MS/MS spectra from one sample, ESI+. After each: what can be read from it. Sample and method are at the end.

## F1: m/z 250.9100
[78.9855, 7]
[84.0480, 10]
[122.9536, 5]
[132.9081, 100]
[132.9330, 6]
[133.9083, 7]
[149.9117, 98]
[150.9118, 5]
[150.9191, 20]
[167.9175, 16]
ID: Likely inorganic or metal-containing ion. It comes off at 3 s.

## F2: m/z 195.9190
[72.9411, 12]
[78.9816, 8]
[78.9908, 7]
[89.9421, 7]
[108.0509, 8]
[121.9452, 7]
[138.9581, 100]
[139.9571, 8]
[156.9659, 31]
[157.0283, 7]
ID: Likely inorganic or metal-containing ion. It comes off at 4 s.

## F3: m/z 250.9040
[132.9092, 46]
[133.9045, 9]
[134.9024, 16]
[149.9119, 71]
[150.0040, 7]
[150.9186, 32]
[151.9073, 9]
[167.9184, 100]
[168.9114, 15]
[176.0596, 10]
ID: Likely inorganic or metal-containing ion. It comes off at 5 s.

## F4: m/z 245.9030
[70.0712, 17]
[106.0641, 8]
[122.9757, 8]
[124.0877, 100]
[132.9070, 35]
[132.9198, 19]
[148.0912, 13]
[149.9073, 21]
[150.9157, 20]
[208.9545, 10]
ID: Likely inorganic or metal-containing ion. This scan alone may not settle the call. It comes off at 9 s.

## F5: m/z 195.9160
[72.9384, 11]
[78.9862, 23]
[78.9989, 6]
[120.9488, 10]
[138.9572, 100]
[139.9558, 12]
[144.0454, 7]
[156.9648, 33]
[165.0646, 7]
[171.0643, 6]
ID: Likely inorganic or metal-containing ion. It comes off at 13 s.

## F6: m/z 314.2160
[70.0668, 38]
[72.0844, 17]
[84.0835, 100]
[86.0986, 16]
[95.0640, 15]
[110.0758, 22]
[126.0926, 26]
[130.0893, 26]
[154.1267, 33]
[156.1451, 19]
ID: Fragments with one fitting formula: 126.0926 C7H12NO+. No confident formula. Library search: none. It comes off at 35 s.

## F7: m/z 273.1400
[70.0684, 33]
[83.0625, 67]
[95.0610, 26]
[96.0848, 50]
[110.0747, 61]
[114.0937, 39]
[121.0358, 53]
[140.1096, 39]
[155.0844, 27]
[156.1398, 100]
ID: Fragments with one fitting formula: 156.1398 C9H18NO+, 95.0610 C5H7N2+. No confident formula. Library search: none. It comes off at 37 s.

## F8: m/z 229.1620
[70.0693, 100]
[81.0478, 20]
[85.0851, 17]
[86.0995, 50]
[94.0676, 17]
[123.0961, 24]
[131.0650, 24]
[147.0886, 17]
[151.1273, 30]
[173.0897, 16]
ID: No confident formula. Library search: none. It comes off at 38 s.

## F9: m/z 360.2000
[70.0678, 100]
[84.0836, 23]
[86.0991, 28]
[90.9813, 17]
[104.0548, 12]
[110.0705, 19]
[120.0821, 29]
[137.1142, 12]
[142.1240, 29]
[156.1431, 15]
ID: Fragments with one fitting formula: 142.1240 C8H16NO+, 120.0821 C8H10N+. Possible markers: 120.0821 (phenylalanine immonium). No confident formula. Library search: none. It comes off at 41 s.

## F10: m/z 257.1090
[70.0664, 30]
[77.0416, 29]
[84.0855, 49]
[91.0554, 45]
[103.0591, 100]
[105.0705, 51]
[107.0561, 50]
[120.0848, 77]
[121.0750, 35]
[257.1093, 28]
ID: Fragments with one fitting formula: 105.0705 C8H9+, 91.0554 C7H7+. Possible markers: 91.0554 (benzyl or tropylium). Ranked ion formulas (unconfirmed): C10H17N4O2S+ (41% of fragment height). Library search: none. It comes off at 42 s.

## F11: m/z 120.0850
[65.0439, 10]
[77.0416, 100] C3H9S+ (loss of C2H5N)
[78.0377, 17] C2H8NS+ (loss of C3H6)
[80.0522, 20]
[91.0582, 39] C4H11S+ (loss of CH3N)
[92.0558, 7]
[103.0574, 50] C5H11S+ (loss of NH3)
[104.0611, 7]
[106.0709, 10]
[118.0680, 11]
ID: Ion formula C5H14NS+; adduct and structure open. This scan alone may not settle the call. It comes off at 64 s.

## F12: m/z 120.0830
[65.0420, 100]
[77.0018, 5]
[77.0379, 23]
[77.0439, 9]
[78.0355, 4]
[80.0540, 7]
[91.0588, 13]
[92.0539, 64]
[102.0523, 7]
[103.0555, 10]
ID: Neutral losses: NH3 to 103.0555. Fragments with one fitting formula: 103.0555 C8H7+. No confident formula. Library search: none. It comes off at 73 s.

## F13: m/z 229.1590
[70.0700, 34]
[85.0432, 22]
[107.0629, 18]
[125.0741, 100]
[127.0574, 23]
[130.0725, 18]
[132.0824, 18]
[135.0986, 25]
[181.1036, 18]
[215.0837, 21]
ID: No confident formula. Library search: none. It comes off at 74 s.

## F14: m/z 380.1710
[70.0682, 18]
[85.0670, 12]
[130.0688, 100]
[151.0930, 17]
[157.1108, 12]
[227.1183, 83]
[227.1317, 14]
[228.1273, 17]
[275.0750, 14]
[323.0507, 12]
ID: No confident formula. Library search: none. It comes off at 77 s.

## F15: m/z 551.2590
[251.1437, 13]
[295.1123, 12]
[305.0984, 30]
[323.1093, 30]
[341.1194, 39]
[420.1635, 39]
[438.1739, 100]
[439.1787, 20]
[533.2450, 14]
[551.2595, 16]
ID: Ranked ion formulas (unconfirmed): C26H39N4O7S+ (91% of fragment height). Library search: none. It comes off at 77 s.

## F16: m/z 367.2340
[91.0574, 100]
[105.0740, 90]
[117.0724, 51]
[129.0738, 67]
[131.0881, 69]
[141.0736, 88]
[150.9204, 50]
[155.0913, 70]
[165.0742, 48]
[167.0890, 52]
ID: No confident formula. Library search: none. It comes off at 80 s.

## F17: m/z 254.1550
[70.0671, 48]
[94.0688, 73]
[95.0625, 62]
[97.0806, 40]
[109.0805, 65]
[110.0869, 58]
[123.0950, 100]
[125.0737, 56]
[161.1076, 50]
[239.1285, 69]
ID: No confident formula. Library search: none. It comes off at 86 s.

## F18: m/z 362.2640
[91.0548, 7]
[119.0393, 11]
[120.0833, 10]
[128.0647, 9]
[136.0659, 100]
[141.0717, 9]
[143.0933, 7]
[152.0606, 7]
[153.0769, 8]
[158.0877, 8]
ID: Fragments with one fitting formula: 143.0933 C5H11N4O+, 91.0548 C7H7+. No confident formula. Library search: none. It comes off at 87 s.

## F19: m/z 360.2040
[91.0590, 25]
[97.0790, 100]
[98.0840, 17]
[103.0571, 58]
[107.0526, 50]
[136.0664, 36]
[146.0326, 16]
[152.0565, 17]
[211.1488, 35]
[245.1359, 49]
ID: No confident formula. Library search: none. It comes off at 89 s.

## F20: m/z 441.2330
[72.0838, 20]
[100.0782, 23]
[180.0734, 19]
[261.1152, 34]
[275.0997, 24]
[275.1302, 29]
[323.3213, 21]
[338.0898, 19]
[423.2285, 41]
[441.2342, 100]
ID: No confident formula. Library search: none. It comes off at 89 s.

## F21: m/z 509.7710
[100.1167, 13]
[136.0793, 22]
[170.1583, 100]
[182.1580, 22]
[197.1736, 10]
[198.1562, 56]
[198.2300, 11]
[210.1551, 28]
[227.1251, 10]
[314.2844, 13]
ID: No confident formula. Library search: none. It comes off at 93 s.

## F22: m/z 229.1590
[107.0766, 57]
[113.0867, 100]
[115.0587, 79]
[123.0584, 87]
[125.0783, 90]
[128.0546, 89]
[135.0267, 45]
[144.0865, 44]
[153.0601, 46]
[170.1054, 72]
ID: No confident formula. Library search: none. It comes off at 96 s.

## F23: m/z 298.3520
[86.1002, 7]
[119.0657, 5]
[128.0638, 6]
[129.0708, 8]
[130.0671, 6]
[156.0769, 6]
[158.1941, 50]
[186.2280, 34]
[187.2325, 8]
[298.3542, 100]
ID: No confident formula. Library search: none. It comes off at 101 s.

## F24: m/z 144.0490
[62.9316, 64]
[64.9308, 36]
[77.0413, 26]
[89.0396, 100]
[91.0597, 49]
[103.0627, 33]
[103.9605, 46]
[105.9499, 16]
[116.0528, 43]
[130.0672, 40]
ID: Ion formula probably C6H10NOS+. Some main peaks are unassigned, so the spectrum may be mixed. It comes off at 102 s.

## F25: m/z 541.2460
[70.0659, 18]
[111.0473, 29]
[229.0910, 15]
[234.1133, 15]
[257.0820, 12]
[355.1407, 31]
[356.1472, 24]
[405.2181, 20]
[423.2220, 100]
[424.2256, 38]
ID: Fragments with one fitting formula: 70.0659 C4H8N+. Possible markers: 70.0659 (proline immonium). No confident formula. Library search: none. It comes off at 104 s.

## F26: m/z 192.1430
[77.0421, 47] C3H9S+
[79.0571, 21]
[91.0584, 17] C4H11S+
[103.0577, 31] C5H11S+ (loss of C4H11NO)
[105.0742, 100] C5H13S+ (loss of C4H9NO)
[108.0055, 19]
[122.0096, 38]
[135.0128, 16]
[151.0561, 15]
[165.9810, 44]
ID: Ion formula probably C9H22NOS+. It comes off at 105 s.

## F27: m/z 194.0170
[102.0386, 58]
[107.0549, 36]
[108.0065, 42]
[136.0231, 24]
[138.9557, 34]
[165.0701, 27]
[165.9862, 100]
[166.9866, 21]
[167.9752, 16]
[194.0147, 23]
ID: Neutral losses: C2H4 to 165.9862. No confident formula. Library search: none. It comes off at 106 s.

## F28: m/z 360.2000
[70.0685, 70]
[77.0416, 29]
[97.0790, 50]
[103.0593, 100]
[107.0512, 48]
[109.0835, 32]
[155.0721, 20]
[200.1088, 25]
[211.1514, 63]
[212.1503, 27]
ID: Fragments with one fitting formula: 155.0721 C8H11O3+. No confident formula. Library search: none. It comes off at 109 s.

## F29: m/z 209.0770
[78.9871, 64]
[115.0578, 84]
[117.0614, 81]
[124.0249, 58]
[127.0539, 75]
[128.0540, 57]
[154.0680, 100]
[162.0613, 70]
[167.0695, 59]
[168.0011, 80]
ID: No confident formula. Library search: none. It comes off at 112 s.

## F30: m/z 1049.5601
[136.0800, 34]
[212.2420, 100]
[233.0930, 26] C12H13N2O3+
[268.2580, 26]
[278.1181, 42]
[286.1086, 24] C16H16NO4+
[368.2951, 22]
[431.1485, 32]
[521.3443, 23]
[616.3539, 22]
ID: Likely formula C48H76N10O16 ([M+H]+, ion C48H77N10O16+). It comes off at 118 s.
Ranked candidates: Bacillopeptin C, CC(C)CCCCCCCCCCC1CC(=O)NC(CC(N)=O)C(=O)NC(Cc2ccc(O)cc2)C(=O)NC(CC(N)=O)C(=O)NC(CO)C(=O)NC(CCC(=O)O)C(=O)NC(CO)C(=O)NC(C(C)O)C(=O)N1 as [M+H]+, p=0.38; Bacillomycin Lc 4, CCCCCCCCCCCCCC1CC(=O)NC(CC(N)=O)C(=O)NC(Cc2ccc(O)cc2)C(=O)NC(CC(N)=O)C(=O)NC(CO)C(=O)NC(CCC(=O)O)C(=O)NC(CO)C(=O)NC(C(C)O)C(=O)N1 as [M+H]+, p=0.12; CC(C)CCCCCCCCC1CC(=O)NC(CC(=O)O)C(=O)NC(Cc2ccc(O)cc2)C(=O)NC(CC(N)=O)C(=O)N2CCCC2C(=O)NC(CCC(=O)O)C(=O)NC(CO)C(=O)NC(C(C)O)C(=O)N1 as [M+NH4]+, p=0.08; none of these, p=0.42

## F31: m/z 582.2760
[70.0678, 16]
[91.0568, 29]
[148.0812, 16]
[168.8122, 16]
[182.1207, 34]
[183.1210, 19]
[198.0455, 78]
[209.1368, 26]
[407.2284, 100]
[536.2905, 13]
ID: Ion formula probably C33H36N5O5+. This scan alone may not settle the call. It comes off at 120 s.

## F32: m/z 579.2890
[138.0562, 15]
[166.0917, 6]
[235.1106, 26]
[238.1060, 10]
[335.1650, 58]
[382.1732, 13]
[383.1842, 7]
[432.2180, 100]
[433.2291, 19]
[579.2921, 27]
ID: Neutral losses: C6H10O4 to 433.2291. Fragments with one fitting formula: 138.0562 C7H8NO2+. No confident formula. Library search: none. It comes off at 124 s.

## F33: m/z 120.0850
[77.0422, 100] C3H9S+ (loss of C2H5N)
[80.0516, 7]
[91.0587, 79] C4H11S+ (loss of CH3N)
[92.0511, 6]
[92.0619, 8]
[93.0483, 5]
[103.0574, 72] C5H11S+ (loss of NH3)
[107.0749, 19]
[118.0701, 6]
ID: Ion formula probably C5H14NS+. The call may need more than this one scan. It comes off at 126 s.

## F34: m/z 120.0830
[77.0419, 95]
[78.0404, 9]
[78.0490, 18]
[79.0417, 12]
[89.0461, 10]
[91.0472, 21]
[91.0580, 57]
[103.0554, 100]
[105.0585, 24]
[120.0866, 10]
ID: Neutral losses: NH3 to 103.0554. Fragments with one fitting formula: 103.0554 C8H7+. No confident formula. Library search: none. It comes off at 127 s.

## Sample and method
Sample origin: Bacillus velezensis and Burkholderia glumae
Instrument: Xevo G2 Q-Tof
Study design: Bacillus velezensis was grown alone and in co-culture with the pathogens Burkholderia glumae, Gaeumannomyces graminis and Rhizoctonia solani on LB or PDA. Extracts from monocultures, co-culture zones and interaction zones were compared with medium blanks to study metabolites produced during antagonism.
Preparation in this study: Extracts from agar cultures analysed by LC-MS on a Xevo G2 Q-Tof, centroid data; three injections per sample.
Treatment: co-culture with B. glumae
Setting: interaction zone
Project: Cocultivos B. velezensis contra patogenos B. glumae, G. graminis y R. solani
